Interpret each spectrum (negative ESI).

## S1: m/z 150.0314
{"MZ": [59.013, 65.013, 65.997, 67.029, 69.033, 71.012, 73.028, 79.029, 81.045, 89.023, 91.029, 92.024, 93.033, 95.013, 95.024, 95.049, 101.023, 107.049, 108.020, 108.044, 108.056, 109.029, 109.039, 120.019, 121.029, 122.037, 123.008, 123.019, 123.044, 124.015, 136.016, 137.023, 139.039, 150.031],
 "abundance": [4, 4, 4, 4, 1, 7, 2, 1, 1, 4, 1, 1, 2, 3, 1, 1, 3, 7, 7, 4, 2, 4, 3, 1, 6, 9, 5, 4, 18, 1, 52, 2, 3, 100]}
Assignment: Ion C6H4N3O2-, likely [M-H]- of C6H5N3O2; structure open. (p = 0.78). Collision energy 27.5.
Peak assignments: 108.020 C4H2N3O- (loss of C2H2O); 121.029 C5H3N3O-•; 122.037 C5H4N3O- (loss of CO); 123.008 C4HN3O2-•; 150.031 C6H4N3O2- (precursor)

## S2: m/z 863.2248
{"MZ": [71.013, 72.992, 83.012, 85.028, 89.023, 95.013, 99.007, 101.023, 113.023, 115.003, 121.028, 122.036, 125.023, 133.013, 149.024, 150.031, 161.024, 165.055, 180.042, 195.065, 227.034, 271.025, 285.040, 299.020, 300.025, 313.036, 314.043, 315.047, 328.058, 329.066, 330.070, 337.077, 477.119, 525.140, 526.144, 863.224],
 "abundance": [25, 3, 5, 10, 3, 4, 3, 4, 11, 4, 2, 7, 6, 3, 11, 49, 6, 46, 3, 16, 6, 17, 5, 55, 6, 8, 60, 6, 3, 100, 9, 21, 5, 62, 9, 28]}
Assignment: Fragments with one fitting formula: 150.031 C6H4N3O2-, 122.036 C5H4N3O-. Formula: undetermined. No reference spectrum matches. Collision energy 27.5.

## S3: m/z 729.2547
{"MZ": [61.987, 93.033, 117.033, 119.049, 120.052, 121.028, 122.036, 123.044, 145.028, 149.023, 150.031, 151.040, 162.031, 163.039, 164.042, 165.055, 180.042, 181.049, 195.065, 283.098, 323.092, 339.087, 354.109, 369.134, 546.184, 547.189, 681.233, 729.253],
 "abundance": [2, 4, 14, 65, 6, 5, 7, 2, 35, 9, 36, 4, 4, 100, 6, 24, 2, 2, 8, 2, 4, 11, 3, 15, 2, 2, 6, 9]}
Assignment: Fragments with one fitting formula: 150.031 C6H4N3O2-, 122.036 C5H4N3O-. Formula: undetermined. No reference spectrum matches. Collision energy 27.5.

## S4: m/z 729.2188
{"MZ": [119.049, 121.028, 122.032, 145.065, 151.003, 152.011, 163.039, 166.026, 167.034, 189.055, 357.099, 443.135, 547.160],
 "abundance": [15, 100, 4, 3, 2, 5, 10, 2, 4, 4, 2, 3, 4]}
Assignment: Ranked ion formulas (unconfirmed): C35H36F3N4O8S- 0.08. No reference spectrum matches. Collision energy 27.5.

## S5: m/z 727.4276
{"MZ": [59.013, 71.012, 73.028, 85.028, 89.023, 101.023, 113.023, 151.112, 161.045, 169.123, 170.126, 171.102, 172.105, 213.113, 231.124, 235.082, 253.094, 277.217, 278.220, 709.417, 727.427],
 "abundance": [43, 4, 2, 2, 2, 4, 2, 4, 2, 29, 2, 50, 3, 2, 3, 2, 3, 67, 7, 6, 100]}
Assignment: Ion C38H63O13-, likely [M-H]- of C38H64O13; structure open. (p = 0.78). Collision energy 27.5.
Peak assignments: 151.112 C10H15O-; 169.123 C10H17O2-; 171.102 C9H15O3-; 231.124 C11H19O5-; 277.217 C18H29O2-; 709.417 C38H61O12- (loss of H2O); 727.427 C38H63O13- (precursor)

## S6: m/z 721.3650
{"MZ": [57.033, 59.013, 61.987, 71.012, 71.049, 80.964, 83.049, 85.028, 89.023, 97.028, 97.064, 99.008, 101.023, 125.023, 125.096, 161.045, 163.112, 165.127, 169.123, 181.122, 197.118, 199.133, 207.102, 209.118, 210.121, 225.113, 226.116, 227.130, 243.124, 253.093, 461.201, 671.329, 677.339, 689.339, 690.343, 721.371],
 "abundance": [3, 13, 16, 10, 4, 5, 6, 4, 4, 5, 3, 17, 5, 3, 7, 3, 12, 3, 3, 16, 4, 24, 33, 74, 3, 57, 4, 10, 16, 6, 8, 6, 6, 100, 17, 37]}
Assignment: Tentative composition C34H57O16-. (p = 0.81). Collision energy 27.5.
Peak assignments: 125.096 C8H13O-; 163.112 C11H15O-; 181.122 C11H17O2-; 199.133 C11H19O3-; 207.102 C12H15O3-; 209.118 C12H17O3-; 225.113 C12H17O4-; 227.130 C12H19O4-; 243.124 C12H19O5-; 253.093 C9H17O8-; 461.201 C21H33O11-; 671.329 C33H51O14- (loss of CH6O2); 677.339 C32H53O15- (loss of C2H4O); 689.339 C33H53O15- (loss of CH4O); 721.371 C34H57O16- (precursor)

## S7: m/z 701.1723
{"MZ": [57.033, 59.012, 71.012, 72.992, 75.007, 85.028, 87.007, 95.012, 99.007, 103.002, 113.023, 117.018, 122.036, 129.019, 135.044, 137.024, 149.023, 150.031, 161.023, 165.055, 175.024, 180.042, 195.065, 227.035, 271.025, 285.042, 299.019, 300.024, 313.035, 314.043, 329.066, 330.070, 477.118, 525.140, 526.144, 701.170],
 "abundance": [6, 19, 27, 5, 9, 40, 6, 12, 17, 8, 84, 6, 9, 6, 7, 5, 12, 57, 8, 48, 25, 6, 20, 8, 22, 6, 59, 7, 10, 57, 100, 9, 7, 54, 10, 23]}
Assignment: Neutral losses: C6H8O6 to 525.140. Fragments with one fitting formula: 150.031 C6H4N3O2-, 122.036 C5H4N3O-. Formula: undetermined. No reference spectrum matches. Collision energy 27.5.

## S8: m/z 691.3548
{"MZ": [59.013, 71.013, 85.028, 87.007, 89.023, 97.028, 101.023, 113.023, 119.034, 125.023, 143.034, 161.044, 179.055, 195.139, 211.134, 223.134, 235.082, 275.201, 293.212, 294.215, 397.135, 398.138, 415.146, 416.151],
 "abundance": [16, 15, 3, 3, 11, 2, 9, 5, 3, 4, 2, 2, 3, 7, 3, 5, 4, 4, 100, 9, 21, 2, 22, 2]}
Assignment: Tentative composition C33H55O15-. (p = 0.80). Collision energy 27.5.
Peak assignments: 195.139 C12H19O2-; 223.134 C13H19O3-; 275.201 C18H27O2-; 293.212 C18H29O3-; 397.135 C15H25O12-; 415.146 C15H27O13-

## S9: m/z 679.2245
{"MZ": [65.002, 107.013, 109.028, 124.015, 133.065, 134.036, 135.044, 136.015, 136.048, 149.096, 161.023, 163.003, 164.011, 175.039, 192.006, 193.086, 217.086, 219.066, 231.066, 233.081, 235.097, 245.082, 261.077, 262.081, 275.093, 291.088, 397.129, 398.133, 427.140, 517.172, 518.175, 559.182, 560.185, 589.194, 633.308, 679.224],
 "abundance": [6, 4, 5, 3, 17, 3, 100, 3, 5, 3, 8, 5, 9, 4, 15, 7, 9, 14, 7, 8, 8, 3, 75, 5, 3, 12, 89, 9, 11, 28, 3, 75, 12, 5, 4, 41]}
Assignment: Ion C32H39O16-, likely [M-H]- of C32H40O16; structure open. (p = 0.98). Collision energy 27.5.
Peak assignments: 175.039 C10H7O3-; 193.086 C11H13O3-; 217.086 C13H13O3-; 219.066 C12H11O4-; 231.066 C13H11O4-; 235.097 C13H15O4-; 261.077 C14H13O5-; 291.088 C15H15O6-; 397.129 C22H21O7-; 427.140 C23H23O8-; 517.172 C26H29O11-; 559.182 C28H31O12-; 589.194 C29H33O13- (loss of C3H6O3); 679.224 C32H39O16- (precursor)

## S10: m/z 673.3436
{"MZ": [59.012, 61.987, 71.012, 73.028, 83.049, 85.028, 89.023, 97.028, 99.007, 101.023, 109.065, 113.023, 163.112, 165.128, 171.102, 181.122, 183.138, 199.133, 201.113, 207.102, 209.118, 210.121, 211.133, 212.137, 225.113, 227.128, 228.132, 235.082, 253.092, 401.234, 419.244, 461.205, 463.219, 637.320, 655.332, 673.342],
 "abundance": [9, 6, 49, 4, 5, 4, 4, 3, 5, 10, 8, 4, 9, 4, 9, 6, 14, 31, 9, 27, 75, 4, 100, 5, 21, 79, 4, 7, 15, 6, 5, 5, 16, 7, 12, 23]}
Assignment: A weak lead: MGDG 24:4;O4, C33H54O14, [M-H]-. (p = 0.51). Collision energy 27.5.
Peak assignments: 163.112 C11H15O-; 165.128 C11H17O-; 171.102 C9H15O3-; 199.133 C11H19O3-; 201.113 C10H17O4-; 207.102 C12H15O3-; 209.118 C12H17O3-; 211.133 C12H19O3-; 225.113 C12H17O4-; 227.128 C12H19O4-; 235.082 C9H15O7-; 253.092 C9H17O8-; 401.234 C24H33O5-; 419.244 C24H35O6-; 463.219 C21H35O11-; 655.332 C33H51O13- (loss of H2O); 673.342 C33H53O14- (precursor)

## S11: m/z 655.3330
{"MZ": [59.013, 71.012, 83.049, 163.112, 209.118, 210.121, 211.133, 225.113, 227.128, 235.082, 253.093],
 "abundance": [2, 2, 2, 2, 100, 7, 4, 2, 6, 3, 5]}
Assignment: Ion C33H51O13-, likely [M-H]- of C33H52O13; structure open. (p = 0.76). Collision energy 27.5.
Peak assignments: 209.118 C12H17O3-; 227.128 C12H19O4-; 253.093 C9H17O8-

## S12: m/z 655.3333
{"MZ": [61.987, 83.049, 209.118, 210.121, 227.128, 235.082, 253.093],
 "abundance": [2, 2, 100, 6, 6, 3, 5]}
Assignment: Ion C33H51O13-, likely [M-H]- of C33H52O13; structure open. (p = 0.76). Collision energy 27.5.
Peak assignments: 209.118 C12H17O3-; 227.128 C12H19O4-; 253.093 C9H17O8-

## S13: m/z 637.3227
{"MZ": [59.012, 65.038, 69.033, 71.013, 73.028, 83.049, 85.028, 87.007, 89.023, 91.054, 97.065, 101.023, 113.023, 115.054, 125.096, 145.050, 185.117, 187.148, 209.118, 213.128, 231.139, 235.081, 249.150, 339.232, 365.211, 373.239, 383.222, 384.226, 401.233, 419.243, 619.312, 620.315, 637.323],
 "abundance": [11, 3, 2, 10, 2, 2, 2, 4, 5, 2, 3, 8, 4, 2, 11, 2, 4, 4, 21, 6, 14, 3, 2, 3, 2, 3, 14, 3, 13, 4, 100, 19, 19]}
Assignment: Tentative composition C33H49O12-. (p = 0.56). Collision energy 27.5.
Peak assignments: 187.148 C14H19-; 209.118 C12H17O3-; 213.128 C15H17O-; 231.139 C15H19O2-; 383.222 C24H31O4-; 401.233 C24H33O5-; 619.312 C33H47O11- (loss of H2O); 637.323 C33H49O12- (precursor)

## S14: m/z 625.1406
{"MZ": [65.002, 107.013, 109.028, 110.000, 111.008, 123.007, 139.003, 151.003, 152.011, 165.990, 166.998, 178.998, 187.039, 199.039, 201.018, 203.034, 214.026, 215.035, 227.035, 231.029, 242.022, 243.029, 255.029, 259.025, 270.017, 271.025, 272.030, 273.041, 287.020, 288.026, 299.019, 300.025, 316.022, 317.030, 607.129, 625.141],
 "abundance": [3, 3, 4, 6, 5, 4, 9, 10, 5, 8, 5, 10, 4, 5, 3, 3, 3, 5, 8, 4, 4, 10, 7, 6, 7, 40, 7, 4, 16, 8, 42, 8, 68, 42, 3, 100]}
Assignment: [M-H]- of C27H30O17; probably myricetin-3-rutinoside, CC1OC(OCC2OC(Oc3c(-c4cc(O)c(O)c(O)c4)oc4cc(O)cc(O)c4c3=O)C(O)C(O)C2O)C(O)C(O)C1O or a near isomer. Likely class: Flavonoids. (p = 0.78). Collision energy 27.5.
Peak assignments: 187.039 C11H7O3-; 199.039 C12H7O3-; 203.034 C11H7O4-; 215.035 C12H7O4-; 227.035 C13H7O4-; 243.029 C13H7O5-; 259.025 C13H7O6-; 273.041 C14H9O6-; 316.022 C15H8O8-•; 317.030 C15H9O8-; 607.129 C27H27O16- (loss of H2O); 625.141 C27H29O17- (precursor)

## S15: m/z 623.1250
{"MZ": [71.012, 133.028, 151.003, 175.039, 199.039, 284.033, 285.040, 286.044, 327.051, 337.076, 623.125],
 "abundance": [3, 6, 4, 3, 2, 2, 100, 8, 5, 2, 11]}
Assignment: [M-H]- of C27H28O17; a weak lead is Luteolin 7-glucuronide-3'-glucoside, O=C(O)C1OC(Oc2cc(O)c3c(=O)cc(-c4ccc(O)c(OC5OC(CO)C(O)C(O)C5O)c4)oc3c2)C(O)C(O)C1O or something close to it. Likely class: Flavonoids. (p = 0.53). Collision energy 27.5.
Peak assignments: 285.040 C15H9O6-; 327.051 C17H11O7-; 623.125 C27H27O17- (precursor)
Ranked candidates for C27H28O17 [M-H]-: 0.30 Luteolin 4'-glucoside 7-galacturonide, O=C(O)C1OC(Oc2cc(O)c3c(=O)cc(-c4ccc(OC5OC(CO)C(O)C(O)C5O)c(O)c4)oc3c2)C(O)C(O)C1O; 0.14 O=C(O)C1OC(Oc2cc(-c3cc(=O)c4c(O)cc(OC5OC(CO)C(O)C(O)C5O)cc4o3)ccc2O)C(O)C(O)C1O; 0.09 Luteolin 7-glucuronide-3'-glucoside, O=C(O)C1OC(Oc2cc(O)c3c(=O)cc(-c4ccc(O)c(OC5OC(CO)C(O)C(O)C5O)c4)oc3c2)C(O)C(O)C1O; 0.47 none of these

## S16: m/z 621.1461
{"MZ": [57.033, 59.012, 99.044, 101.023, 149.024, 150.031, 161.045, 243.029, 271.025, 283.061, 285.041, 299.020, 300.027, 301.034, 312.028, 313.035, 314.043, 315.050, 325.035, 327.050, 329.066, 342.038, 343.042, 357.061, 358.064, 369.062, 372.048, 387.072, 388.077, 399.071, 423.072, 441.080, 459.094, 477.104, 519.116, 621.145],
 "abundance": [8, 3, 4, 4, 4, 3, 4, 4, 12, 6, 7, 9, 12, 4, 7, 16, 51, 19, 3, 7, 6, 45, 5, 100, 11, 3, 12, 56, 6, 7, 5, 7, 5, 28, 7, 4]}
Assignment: Ion C28H29O16-, likely [M-H]- of C28H30O16; structure open. (p = 1.00). Collision energy 27.5.
Peak assignments: 161.045 C6H9O5-; 283.061 C16H11O5-; 285.041 C15H9O6-; 300.027 C15H8O7-•; 313.035 C16H9O7-; 314.043 C16H10O7-•; 315.050 C16H11O7-; 327.050 C17H11O7-; 329.066 C17H13O7-; 342.038 C17H10O8-•; 357.061 C18H13O8-; 372.048 C18H12O9-•; 387.072 C19H15O9-; 399.071 C20H15O9-; 423.072 C22H15O9-; 459.094 C22H19O11-; 477.104 C22H21O12-; 519.116 C24H23O13-; 621.145 C28H29O16- (precursor)
Ranked candidates for C28H30O16 [M-H]-: 0.10 COc1cc(-c2cc(=O)c3c(O)cc(O)c(C4OC(COC(=O)CC(C)(O)CC(=O)O)C(O)C(O)C4O)c3o2)cc(O)c1O (in silico); 0.05 COc1cc(-c2cc(=O)c3c(O)c(C4OC(COC(=O)CC(C)(O)CC(=O)O)C(O)C(O)C4O)c(O)cc3o2)cc(O)c1O (in silico); 0.85 none of these

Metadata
Organism listed for the study: Cyperus rotundus
MS platform: Q Exactive
Title: Reference metabolome of Cyperus rotundus, several tissues, redundant spectra removed
